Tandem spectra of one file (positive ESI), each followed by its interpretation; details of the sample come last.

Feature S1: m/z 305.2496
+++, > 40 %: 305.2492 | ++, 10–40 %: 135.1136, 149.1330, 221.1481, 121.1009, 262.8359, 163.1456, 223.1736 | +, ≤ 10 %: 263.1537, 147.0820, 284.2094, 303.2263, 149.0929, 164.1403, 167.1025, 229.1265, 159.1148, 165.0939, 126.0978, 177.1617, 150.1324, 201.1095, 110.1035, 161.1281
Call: The ion is C20H33O2+. A better scan would help confirm this. Elutes at 433 s.

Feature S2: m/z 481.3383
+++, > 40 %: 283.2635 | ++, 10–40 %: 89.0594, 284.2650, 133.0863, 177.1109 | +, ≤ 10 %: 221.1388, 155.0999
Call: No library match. Formula candidates: C24H49O9+ (65% of fragment height). Fragments with one fitting formula: 133.0863 C6H13O3+, 89.0594 C4H9O2+. Elutes at 440 s.

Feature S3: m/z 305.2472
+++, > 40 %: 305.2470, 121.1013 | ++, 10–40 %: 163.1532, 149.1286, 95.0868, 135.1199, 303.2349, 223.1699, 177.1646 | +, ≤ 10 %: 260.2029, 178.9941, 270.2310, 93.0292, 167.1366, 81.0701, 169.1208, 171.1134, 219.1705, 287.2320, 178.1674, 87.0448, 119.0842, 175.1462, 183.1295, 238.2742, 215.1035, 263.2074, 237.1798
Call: C20H33O2+; most likely C20H32O2 as [M+H]+. No structure assigned. Elutes at 432 s.

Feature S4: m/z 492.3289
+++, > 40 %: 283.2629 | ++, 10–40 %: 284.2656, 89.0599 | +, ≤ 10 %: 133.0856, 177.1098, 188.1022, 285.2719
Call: Ion formula probably C28H46NO6+. A better scan would help confirm this. Estimated probability 0.69. Elutes at 441 s.
Peak assignments: 283.2629 = C18H35O2+

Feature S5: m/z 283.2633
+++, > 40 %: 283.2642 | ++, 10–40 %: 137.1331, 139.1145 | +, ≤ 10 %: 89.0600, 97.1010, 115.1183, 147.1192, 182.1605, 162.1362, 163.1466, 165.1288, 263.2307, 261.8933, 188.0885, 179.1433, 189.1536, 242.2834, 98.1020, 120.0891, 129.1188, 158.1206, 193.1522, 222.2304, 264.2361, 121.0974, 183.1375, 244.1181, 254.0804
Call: Ion formula probably C18H35O2+. Elutes at 440 s.

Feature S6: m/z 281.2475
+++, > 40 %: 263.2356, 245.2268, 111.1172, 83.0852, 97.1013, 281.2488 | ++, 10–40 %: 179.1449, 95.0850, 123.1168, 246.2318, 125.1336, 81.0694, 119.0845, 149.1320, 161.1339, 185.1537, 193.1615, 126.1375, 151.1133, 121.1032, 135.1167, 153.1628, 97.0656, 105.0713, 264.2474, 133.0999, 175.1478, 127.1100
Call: C18H33O2+; most likely C18H32O2 as [M+H]+. No structure assigned. Estimated probability 0.81. Elutes at 439 s.
Peak assignments: 81.0694 = C6H9+ | 83.0852 = C6H11+ | 95.0850 = C7H11+ | 97.0656 = C6H9O+ | 97.1013 = C7H13+ | 111.1172 = C8H15+ | 119.0845 = C9H11+ | 123.1168 = C9H15+ | 135.1167 = C10H15+ | 149.1320 = C11H17+ | 153.1628 = C11H21+ | 185.1537 = C11H21O2+ (C7H12 lost) | 245.2268 = C18H29+ (2 H2O lost) | 263.2356 = C18H31O+ (H2O lost) | 281.2488 = C18H33O2+ (precursor)

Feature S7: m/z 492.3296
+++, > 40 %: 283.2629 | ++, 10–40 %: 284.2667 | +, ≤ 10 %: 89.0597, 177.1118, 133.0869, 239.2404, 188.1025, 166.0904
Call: Ion formula probably C28H46NO6+. A better scan would help confirm this. Estimated probability 0.74. Elutes at 440 s.
Peak assignments: 283.2629 = C18H35O2+

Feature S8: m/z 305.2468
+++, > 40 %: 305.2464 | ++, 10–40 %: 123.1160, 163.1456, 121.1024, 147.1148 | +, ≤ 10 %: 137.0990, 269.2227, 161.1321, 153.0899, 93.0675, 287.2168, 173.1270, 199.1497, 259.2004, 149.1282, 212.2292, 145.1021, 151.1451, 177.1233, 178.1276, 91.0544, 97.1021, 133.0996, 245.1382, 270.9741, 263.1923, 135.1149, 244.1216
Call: The ion is C20H33O2+. Elutes at 436 s.

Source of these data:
Sample origin: Homo sapiens
MS platform: maXis
Study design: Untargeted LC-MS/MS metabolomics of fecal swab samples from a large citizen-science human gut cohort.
Material: feces
Extract: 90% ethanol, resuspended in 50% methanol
Clinical group: healthy
Title: AmericanGut3K dataset
Accession: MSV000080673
